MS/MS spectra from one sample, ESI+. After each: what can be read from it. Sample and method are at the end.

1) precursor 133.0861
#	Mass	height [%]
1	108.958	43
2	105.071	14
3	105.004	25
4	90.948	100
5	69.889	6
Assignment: Likely formula C6H12O3 ([M+H]+, ion C6H13O3+). Much of the strong signal is not assigned to this ion. RT 116 s.

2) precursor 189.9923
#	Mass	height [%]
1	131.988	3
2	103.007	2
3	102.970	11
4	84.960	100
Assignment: Likely inorganic or metal-containing ion. This scan alone may not settle the call. Estimated probability 0.78. RT 28 s.

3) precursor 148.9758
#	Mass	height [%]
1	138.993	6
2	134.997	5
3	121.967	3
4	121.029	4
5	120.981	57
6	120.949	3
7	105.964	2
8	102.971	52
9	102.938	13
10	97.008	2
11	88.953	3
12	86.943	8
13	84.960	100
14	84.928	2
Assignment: Likely inorganic or metal-containing ion. Estimated probability 0.80. RT 33 s.

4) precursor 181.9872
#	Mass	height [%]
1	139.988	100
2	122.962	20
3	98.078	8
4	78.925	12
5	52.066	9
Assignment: Likely inorganic or metal-containing ion. Estimated probability 0.65. RT 38 s.

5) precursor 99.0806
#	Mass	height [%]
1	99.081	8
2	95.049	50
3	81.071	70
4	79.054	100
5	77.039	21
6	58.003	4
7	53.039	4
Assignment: Likely formula C6H10O ([M+H]+, ion C6H11O+). RT 143 s.

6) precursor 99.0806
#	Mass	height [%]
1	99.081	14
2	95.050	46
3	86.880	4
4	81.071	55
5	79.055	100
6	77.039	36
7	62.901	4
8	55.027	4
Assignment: Likely formula C6H10O ([M+H]+, ion C6H11O+). RT 71 s.

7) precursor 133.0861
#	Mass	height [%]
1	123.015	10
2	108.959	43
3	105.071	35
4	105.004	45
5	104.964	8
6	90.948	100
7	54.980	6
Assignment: Likely formula C6H12O3 ([M+H]+, ion C6H13O3+). Much of the strong signal is not assigned to this ion. RT 76 s.

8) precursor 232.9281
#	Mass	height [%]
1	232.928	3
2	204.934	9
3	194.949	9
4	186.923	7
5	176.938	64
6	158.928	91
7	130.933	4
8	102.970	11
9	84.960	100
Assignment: Likely inorganic or metal-containing ion. Estimated probability 0.80. RT 31 s.

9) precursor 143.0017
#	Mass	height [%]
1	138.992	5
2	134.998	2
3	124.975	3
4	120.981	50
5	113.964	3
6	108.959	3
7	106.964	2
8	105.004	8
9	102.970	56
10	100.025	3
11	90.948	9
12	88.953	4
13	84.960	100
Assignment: Likely inorganic or metal-containing ion. Estimated probability 0.80. RT 30 s.

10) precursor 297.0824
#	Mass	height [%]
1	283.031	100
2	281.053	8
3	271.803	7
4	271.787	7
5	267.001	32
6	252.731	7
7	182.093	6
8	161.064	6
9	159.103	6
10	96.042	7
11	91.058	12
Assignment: Likely iron adduct ion: FeC10H25O4S+. Estimated probability 0.68. RT 91 s.

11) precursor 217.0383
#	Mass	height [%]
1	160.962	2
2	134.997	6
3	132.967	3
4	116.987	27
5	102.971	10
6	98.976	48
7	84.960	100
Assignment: Likely inorganic or metal-containing ion. Estimated probability 0.80. RT 29 s.

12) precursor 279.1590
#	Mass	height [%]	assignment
1	219.058	5
2	173.528	21
3	173.518	22
4	149.023	100	C8H5O3+
5	115.820	4
6	81.431	4
7	59.296	4
8	58.520	4
Assignment: Likely formula C16H22O4 ([M+H]+, ion C16H23O4+). Class: Benzene and substituted derivatives. This scan alone may not settle the call. Estimated probability 0.79. RT 52 s.
Chance of each structure for C16H22O4 [M+H]+: Dibutyl phthalate, CCCCOC(=O)c1ccccc1C(=O)OCCCC, p=30%; Octyl hydrogen phthalate, CCCCCCCCOC(=O)c1ccccc1C(=O)O, p=5%; Diisobutyl phthalate, CC(C)COC(=O)c1ccccc1C(=O)OCC(C)C, p=5%; something else, p=60%

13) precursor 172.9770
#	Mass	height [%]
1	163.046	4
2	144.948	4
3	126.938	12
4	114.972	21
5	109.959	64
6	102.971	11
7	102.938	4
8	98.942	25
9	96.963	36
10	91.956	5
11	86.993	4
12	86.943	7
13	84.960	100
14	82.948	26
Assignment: Likely inorganic or metal-containing ion. Estimated probability 0.80. RT 29 s.

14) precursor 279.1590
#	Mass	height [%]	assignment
1	219.058	7
2	149.023	100	C8H5O3+
3	143.094	4
4	102.854	4
Assignment: Likely formula C16H22O4 ([M+H]+, ion C16H23O4+). Class: Benzene and substituted derivatives. Estimated probability 0.84. RT 142 s.
Chance of each structure for C16H22O4 [M+H]+: Dibutyl phthalate, CCCCOC(=O)c1ccccc1C(=O)OCCCC, p=30%; Diisobutyl phthalate, CC(C)COC(=O)c1ccccc1C(=O)OCC(C)C, p=5%; Octyl hydrogen phthalate, CCCCCCCCOC(=O)c1ccccc1C(=O)O, p=5%; something else, p=60%

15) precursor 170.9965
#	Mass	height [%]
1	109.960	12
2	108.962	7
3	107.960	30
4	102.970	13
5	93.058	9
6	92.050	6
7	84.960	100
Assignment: Likely inorganic or metal-containing ion. Estimated probability 0.80. RT 31 s.

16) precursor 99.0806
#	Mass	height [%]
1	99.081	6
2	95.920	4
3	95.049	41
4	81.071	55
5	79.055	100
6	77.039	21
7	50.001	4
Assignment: Likely formula C6H10O ([M+H]+, ion C6H11O+). RT 20 s.

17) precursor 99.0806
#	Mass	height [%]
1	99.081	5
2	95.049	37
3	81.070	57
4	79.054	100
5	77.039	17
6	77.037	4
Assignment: Likely formula C6H10O ([M+H]+, ion C6H11O+). RT 106 s.

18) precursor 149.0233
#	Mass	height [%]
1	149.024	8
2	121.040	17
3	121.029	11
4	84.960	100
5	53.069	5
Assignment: Best ion formula, uncertain: C8H5O3+. This scan alone may not settle the call. Much of the strong signal is not assigned to this ion. RT 46 s.

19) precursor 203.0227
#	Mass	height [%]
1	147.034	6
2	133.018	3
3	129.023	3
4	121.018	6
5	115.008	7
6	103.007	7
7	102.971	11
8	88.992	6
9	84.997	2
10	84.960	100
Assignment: Likely calcium adduct ion: CaC6H11O5+. Estimated probability 0.84. RT 32 s.

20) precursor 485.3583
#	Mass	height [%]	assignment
1	485.358	21	precursor
2	466.858	3
3	385.274	12	C25H37O3+
4	302.198	4	C15H28NO5+
5	220.927	3
6	211.109	2
7	202.109	4	C9H16NO4+
8	185.174	4
9	184.170	100	C11H22NO+
10	128.108	4	C7H14NO+
11	102.092	43	C5H12NO+
12	84.081	4
Assignment: [M+H]+ of C26H48N2O6; a weak lead is CC1(C)CC(OC(=O)CCC(=O)OC2CC(C)(C)N(CCO)C(C)(C)C2)CC(C)(C)N1CCO or something close to it. Class: Piperidines. Estimated probability 0.52. RT 46 s.
Chance of each structure for C26H48N2O6 [M+H]+: CC1(C)CC(OC(=O)CCC(=O)OC2CC(C)(C)N(CCO)C(C)(C)C2)CC(C)(C)N1CCO, p=36%; CCON1C(C)(C)CC(OC(=O)CCC(=O)OC2CC(C)(C)N(OCC)C(C)(C)C2)CC1(C)C, p=5%; something else, p=59%

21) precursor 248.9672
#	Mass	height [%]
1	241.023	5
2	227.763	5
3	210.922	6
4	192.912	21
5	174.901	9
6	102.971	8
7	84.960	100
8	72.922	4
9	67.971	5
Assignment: Likely inorganic or metal-containing ion. Estimated probability 0.80. RT 29 s.

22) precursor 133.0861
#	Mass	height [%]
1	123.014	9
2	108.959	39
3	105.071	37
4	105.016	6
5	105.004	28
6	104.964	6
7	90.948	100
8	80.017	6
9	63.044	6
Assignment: Likely formula C6H12O3 ([M+H]+, ion C6H13O3+). Much of the strong signal is not assigned to this ion. RT 25 s.

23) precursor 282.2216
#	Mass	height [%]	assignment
1	282.222	100	precursor
2	134.097	47	C9H12N+
3	114.962	8
4	82.914	6
Assignment: Likely formula C20H27N ([M+H]+, ion C20H28N+). Estimated probability 0.89. RT 141 s.

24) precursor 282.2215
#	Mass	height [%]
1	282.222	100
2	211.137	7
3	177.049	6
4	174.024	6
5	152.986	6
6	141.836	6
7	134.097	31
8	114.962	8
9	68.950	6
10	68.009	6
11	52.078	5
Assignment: Likely formula C20H27N ([M+H]+, ion C20H28N+). RT 47 s.

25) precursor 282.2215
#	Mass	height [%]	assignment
1	282.222	100	precursor
2	199.235	7
3	158.838	6
4	156.075	6
5	134.097	45	C9H12N+
6	129.982	6
Assignment: Likely formula C20H27N ([M+H]+, ion C20H28N+). Class: Benzene and substituted derivatives. Estimated probability 0.90. RT 107 s.

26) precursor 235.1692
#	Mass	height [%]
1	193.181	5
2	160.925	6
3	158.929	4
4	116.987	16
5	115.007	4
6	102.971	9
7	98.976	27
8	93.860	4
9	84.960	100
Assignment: Likely inorganic or metal-containing ion. Estimated probability 0.80. RT 30 s.

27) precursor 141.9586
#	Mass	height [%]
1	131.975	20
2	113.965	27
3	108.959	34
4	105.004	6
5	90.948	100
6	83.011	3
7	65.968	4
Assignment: Likely inorganic or metal-containing ion. Estimated probability 0.80. RT 91 s.

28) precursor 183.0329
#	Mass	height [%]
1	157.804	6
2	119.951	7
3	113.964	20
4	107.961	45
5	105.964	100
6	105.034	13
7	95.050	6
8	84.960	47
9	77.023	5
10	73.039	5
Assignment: Likely inorganic or metal-containing ion. Estimated probability 0.80. RT 32 s.

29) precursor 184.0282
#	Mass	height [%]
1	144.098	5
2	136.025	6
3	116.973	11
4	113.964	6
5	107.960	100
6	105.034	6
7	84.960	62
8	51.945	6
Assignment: Likely inorganic or metal-containing ion. Estimated probability 0.80. RT 33 s.

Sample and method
Instrument: Thermo Fusion
Material: metabolite standards
Run type: standard
Title: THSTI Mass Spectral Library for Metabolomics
